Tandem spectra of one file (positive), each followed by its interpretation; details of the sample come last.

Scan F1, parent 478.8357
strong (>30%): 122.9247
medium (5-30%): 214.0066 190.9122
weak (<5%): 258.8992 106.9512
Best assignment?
Reads as inorganic or metal-containing ion. Confidence 0.80. Elutes at 0.9 min.

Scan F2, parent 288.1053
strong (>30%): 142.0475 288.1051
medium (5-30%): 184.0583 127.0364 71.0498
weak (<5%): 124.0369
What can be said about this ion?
Ion formula probably C10H19NNaO7+. Confidence 0.80. Elutes at 1.0 min.
Peak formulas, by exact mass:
m/z 71.0498 C4H7O+
m/z 124.0369 C4H7NNaO2+
m/z 127.0364 C4H8NaO3+
m/z 142.0475 C4H9NNaO3+
m/z 184.0583 C6H11NNaO4+
m/z 288.1051 C10H19NNaO7+ (precursor)

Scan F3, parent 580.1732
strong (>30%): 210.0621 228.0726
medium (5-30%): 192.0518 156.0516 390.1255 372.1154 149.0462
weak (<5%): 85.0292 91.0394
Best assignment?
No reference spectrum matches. Candidate ion formulas, none certain: C20H30N5O15+ 0.13. Small ions: 149.0462 C6H5N4O+. Elutes at 1.0 min.

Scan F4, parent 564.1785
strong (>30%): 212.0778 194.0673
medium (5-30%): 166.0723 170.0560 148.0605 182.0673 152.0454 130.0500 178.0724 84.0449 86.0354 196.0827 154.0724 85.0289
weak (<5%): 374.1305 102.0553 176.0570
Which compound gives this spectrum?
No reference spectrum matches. Candidate ion formulas, none certain: C20H30N5O14+ 0.13. Small ions: 170.0560 C6H8N3O3+, 152.0454 C6H6N3O2+, 130.0500 C5H8NO3+, 85.0289 C4H5O2+, 84.0449 C4H6NO+. Elutes at 1.0 min.

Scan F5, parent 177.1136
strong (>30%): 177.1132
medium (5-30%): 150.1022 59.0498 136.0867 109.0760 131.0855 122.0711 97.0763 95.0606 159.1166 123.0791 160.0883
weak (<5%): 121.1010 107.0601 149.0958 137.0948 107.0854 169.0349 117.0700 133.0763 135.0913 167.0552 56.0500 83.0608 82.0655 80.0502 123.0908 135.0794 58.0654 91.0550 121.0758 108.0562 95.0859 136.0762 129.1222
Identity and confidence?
Ion formula probably C9H13N4+. Confidence 0.88. Elutes at 0.3 min.
Peak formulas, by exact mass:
m/z 56.0500 C3H6N+
m/z 58.0654 C3H8N+
m/z 80.0502 C5H6N+ (loss of C4H7N3)
m/z 82.0655 C5H8N+ (loss of C4H5N3)
m/z 83.0608 C4H7N2+ (loss of C5H6N2)
m/z 91.0550 C7H7+ (loss of C2H6N4)
m/z 95.0606 C5H7N2+ (loss of C4H6N2)
m/z 95.0859 C7H11+ (loss of C2H2N4)
m/z 97.0763 C5H9N2+ (loss of C4H4N2)
m/z 107.0601 C6H7N2+ (loss of C3H6N2)
m/z 108.0562 C5H6N3+ (loss of C4H7N)
m/z 109.0760 C6H9N2+ (loss of C3H4N2)
m/z 121.0758 C7H9N2+ (loss of C2H4N2)
m/z 122.0711 C6H8N3+ (loss of C3H5N)
m/z 123.0791 C6H9N3+•
m/z 133.0763 C8H9N2+ (loss of CH4N2)
m/z 135.0794 C7H9N3+•
m/z 135.0913 C8H11N2+ (loss of CH2N2)
m/z 136.0867 C7H10N3+ (loss of C2H3N)
m/z 137.0948 C7H11N3+•
m/z 149.0958 C8H11N3+•
m/z 150.1022 C8H12N3+ (loss of HCN)
m/z 160.0883 C9H10N3+ (loss of NH3)
m/z 177.1132 C9H13N4+ (precursor)

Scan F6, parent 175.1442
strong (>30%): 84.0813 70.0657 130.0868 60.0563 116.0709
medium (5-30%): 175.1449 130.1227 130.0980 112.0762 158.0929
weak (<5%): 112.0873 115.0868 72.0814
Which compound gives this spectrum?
Ion formula probably C8H19N2O2+. This spectrum alone may not be enough to confirm it. Confidence 0.84. Elutes at 0.9 min.
Peak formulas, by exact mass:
m/z 70.0657 C4H8N+
m/z 72.0814 C4H10N+
m/z 84.0813 C5H10N+ (loss of C3H9NO2)
m/z 112.0762 C6H10NO+ (loss of C2H9NO)
m/z 115.0868 C5H11N2O+ (loss of C3H8O)
m/z 116.0709 C5H10NO2+ (loss of C3H9N)
m/z 130.0868 C6H12NO2+ (loss of C2H7N)
m/z 130.1227 C7H16NO+ (loss of CH3NO)
m/z 175.1449 C8H19N2O2+ (precursor)

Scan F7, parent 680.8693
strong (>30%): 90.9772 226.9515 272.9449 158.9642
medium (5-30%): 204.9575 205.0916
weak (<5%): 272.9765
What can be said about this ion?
Reads as inorganic or metal-containing ion. Confidence 0.80. Elutes at 0.8 min.

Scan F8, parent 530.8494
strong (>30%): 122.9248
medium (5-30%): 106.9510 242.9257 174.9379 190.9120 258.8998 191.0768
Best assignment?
Reads as inorganic or metal-containing ion. Confidence 0.80. Elutes at 0.9 min.

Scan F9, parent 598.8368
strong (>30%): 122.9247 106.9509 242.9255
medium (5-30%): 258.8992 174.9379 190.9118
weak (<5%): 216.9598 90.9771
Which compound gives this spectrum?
Reads as inorganic or metal-containing ion. Confidence 0.80. Elutes at 0.9 min.

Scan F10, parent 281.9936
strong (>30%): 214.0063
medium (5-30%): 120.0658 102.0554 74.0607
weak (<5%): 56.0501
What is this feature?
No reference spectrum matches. No confident formula. Small ions: 74.0607 C3H8NO+. Elutes at 0.9 min.

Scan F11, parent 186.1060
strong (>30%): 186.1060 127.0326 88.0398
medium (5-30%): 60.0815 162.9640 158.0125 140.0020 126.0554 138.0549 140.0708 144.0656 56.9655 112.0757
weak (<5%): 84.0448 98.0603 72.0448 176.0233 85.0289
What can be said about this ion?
The ion is C8H16N3S+. This scan alone may not settle the call. Confidence 0.98. Elutes at 1.0 min.
Chance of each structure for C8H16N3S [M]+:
C[N+](C)(C)CCc1c[nH]c(=S)[nH]1: 0.23
none of these: 0.77
Peak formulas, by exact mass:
m/z 60.0815 C3H10N+
m/z 127.0326 C5H7N2S+ (loss of C3H9N)
m/z 186.1060 C8H16N3S+ (precursor)

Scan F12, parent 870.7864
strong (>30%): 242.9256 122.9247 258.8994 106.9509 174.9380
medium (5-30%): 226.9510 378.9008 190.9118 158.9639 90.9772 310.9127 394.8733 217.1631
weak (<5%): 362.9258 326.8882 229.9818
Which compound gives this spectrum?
Reads as salt cluster ion (C12O12F18Na5K2+). Confidence 0.83. Elutes at 0.9 min.

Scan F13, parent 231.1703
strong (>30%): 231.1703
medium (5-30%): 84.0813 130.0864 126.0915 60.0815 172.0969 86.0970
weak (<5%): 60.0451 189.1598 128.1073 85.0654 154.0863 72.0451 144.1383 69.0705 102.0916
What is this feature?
Likely (5-acetamido-5-carboxypentyl)-trimethylazanium, CC(=O)NC(CCCC[N+](C)(C)C)C(=O)O (C11H23N2O3, [M]+). Class: Carboxylic acids and derivatives. Confidence 0.74. Elutes at 0.9 min.
Chance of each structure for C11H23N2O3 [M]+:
(5-acetamido-5-carboxypentyl)-trimethylazanium, CC(=O)NC(CCCC[N+](C)(C)C)C(=O)O: 0.74
none of these: 0.26
Peak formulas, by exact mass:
m/z 60.0451 C2H6NO+
m/z 60.0815 C3H10N+ protonated trimethylamine
m/z 69.0705 C5H9+
m/z 72.0451 C3H6NO+
m/z 84.0813 C5H10N+
m/z 85.0654 C5H9O+
m/z 86.0970 C5H12N+
m/z 102.0916 C5H12NO+
m/z 126.0915 C7H12NO+
m/z 128.1073 C7H14NO+
m/z 130.0864 C6H12NO2+
m/z 144.1383 C8H18NO+ (loss of C3H5NO2)
m/z 154.0863 C8H12NO2+ (loss of C3H11NO)
m/z 172.0969 C8H14NO3+ (loss of C3H9N)
m/z 189.1598 C9H21N2O2+ (loss of C2H2O)
m/z 231.1703 C11H23N2O3+ (precursor)

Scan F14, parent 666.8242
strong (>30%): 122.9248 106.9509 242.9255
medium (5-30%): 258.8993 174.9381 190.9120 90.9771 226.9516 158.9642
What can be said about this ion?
Reads as inorganic or metal-containing ion. Confidence 0.80. Elutes at 0.9 min.

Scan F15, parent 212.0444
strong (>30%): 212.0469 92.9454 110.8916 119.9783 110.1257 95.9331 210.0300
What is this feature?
Reads as inorganic or metal-containing ion. Confidence 0.65. Elutes at 0.2 min.

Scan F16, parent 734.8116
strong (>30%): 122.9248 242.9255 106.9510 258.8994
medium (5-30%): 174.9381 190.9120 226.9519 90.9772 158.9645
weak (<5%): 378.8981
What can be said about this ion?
Reads as salt cluster ion (C10O10F15Na4K2+). Confidence 0.88. Elutes at 0.9 min.

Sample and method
Organism: Synechocystis sp. PCC 6803 substr. GT-T
Mass spectrometer: Q Exactive HF
Setting: shaking flask culture
Extract: 80% methanol
Material: cell pellet
Study: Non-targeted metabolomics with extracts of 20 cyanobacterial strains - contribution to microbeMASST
